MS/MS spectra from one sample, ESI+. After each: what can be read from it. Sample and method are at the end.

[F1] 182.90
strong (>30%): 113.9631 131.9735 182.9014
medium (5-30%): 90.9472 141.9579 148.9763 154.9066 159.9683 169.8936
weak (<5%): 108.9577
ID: Reads as inorganic or metal-containing ion. Confidence 0.80. It comes off at 36 s.

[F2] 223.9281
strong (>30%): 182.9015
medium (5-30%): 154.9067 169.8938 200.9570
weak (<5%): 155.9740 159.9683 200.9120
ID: Reads as inorganic or metal-containing ion. Confidence 0.80. It comes off at 37 s.

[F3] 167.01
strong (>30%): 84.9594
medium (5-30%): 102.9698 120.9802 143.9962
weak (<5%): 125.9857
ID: Likely calcium adduct ion: CaC3H8N2O2Na+. Confidence 0.86. It comes off at 37 s.

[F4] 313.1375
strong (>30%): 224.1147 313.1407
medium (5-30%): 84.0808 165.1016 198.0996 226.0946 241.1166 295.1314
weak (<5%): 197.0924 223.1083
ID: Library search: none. No confident formula. Small ions: 165.1016 C9H13N2O+, 84.0808 C5H10N+. It comes off at 42 s.

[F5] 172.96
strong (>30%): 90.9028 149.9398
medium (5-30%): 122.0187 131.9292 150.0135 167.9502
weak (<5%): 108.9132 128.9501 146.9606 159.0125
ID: Reads as inorganic or metal-containing ion. Confidence 0.80. It comes off at 44 s.

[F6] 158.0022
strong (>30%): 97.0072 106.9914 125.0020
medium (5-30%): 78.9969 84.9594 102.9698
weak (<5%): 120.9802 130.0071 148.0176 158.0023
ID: Likely calcium adduct ion: CaC6H4N3+. Confidence 0.67. It comes off at 44 s.

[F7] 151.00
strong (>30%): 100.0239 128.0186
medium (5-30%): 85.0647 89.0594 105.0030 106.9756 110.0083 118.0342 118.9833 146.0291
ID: Likely magnesium adduct ion: MgC3H8O3Cl+. Confidence 0.51. It comes off at 45 s.

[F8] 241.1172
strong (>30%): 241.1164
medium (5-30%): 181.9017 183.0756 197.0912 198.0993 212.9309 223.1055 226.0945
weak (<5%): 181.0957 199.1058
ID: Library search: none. No confident formula. It comes off at 46 s.

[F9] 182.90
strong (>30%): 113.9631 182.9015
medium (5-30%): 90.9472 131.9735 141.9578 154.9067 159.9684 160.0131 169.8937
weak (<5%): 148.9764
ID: Reads as inorganic or metal-containing ion. Confidence 0.80. It comes off at 48 s.

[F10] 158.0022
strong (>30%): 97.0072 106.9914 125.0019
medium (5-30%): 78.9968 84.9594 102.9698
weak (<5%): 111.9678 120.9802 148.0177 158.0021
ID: Likely calcium adduct ion: CaC6H4N3+. Confidence 0.67. It comes off at 49 s.

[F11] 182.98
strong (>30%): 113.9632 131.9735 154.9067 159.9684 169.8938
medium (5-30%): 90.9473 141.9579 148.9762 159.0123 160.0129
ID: Reads as inorganic or metal-containing ion. Confidence 0.80. It comes off at 51 s.

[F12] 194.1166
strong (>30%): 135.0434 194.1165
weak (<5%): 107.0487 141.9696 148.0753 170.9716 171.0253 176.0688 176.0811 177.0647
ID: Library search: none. No confident formula. Small ions: 107.0487 C7H7O+. It comes off at 57 s.

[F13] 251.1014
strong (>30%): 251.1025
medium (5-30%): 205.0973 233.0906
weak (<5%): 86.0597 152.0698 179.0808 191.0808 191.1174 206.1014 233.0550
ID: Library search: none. No confident formula. Small ions: 152.0698 C8H10NO2+, 86.0597 C4H8NO+. It comes off at 61 s.

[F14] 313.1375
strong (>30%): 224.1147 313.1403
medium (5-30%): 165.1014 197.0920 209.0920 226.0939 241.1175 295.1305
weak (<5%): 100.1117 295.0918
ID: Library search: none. No confident formula. Small ions: 165.1014 C9H13N2O+, 100.1117 C6H14N+. It comes off at 64 s.

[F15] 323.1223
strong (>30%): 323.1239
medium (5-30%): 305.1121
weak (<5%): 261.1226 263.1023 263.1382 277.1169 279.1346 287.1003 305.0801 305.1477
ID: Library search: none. No confident formula. It comes off at 66 s.

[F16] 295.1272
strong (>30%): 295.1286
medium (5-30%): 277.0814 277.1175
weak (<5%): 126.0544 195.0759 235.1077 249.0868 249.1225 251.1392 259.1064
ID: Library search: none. No confident formula. Small ions: 126.0544 C6H8NO2+. It comes off at 66 s.

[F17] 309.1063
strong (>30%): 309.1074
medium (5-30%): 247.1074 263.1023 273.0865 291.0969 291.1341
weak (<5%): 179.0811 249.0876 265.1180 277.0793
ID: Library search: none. No confident formula. It comes off at 67 s.

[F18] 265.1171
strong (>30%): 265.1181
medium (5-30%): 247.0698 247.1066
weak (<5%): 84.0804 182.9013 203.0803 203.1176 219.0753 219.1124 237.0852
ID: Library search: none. No confident formula. Small ions: 84.0804 C5H10N+. It comes off at 70 s.

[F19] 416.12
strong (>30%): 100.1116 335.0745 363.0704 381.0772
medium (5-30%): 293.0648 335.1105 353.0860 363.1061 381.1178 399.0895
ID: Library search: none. No confident formula. Small ions: 100.1116 C6H14N+. It comes off at 73 s.

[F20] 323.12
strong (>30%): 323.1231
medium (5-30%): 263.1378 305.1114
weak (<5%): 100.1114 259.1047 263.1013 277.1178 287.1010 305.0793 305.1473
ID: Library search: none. No confident formula. Small ions: 100.1114 C6H14N+. It comes off at 73 s.

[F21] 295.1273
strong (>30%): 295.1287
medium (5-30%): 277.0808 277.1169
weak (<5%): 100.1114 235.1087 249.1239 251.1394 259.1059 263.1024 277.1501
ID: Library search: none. No confident formula. Small ions: 100.1114 C6H14N+. It comes off at 75 s.

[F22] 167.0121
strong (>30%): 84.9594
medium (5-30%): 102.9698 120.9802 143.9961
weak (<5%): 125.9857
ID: Reads as inorganic or metal-containing ion. Confidence 0.80. It comes off at 76 s.

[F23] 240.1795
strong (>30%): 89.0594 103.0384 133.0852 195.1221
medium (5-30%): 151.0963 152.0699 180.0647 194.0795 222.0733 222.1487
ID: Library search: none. No confident formula. Small ions: 151.0963 C6H15O4+. It comes off at 79 s.

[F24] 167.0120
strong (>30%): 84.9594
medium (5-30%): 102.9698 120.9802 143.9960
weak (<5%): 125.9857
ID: Reads as inorganic or metal-containing ion. Confidence 0.80. It comes off at 82 s.

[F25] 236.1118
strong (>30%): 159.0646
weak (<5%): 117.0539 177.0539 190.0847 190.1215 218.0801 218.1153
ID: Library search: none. No confident formula. Small ions: 159.0646 C7H11O4+. It comes off at 87 s.

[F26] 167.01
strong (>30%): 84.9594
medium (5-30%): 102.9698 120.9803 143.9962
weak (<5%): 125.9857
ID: Likely calcium adduct ion: CaC3H8N2O2Na+. Confidence 0.86. It comes off at 87 s.

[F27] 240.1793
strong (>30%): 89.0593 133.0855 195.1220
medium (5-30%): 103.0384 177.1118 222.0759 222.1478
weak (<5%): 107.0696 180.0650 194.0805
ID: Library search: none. No confident formula. It comes off at 87 s.

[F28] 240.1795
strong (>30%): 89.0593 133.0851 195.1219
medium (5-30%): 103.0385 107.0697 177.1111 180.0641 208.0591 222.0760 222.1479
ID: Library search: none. No confident formula. Small ions: 107.0697 C4H11O3+. It comes off at 93 s.

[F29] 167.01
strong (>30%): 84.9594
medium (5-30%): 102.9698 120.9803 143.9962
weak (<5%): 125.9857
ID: Likely calcium adduct ion: CaC3H8N2O2Na+. Confidence 0.86. It comes off at 93 s.

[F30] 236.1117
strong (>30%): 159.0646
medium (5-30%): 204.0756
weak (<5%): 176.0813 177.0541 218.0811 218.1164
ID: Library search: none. No confident formula. Small ions: 159.0646 C7H11O4+. It comes off at 95 s.

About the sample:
Source given for the study: environmental samples
Acquired on: Q Exactive
Preparation in this study: Soil water solid phase extraction (PPL), eluted with methanol; reverse phase C18 LC-MS/MS, Q Exactive, positive electrospray.
Sample metadata: extract: solid phase extraction (PPL), methanol; method: C18 reverse phase, positive mode, Q Exactive; material: soil dissolved organic matter; setting: Amazon rain-forest soil
Study: Soil DOM
Keywords: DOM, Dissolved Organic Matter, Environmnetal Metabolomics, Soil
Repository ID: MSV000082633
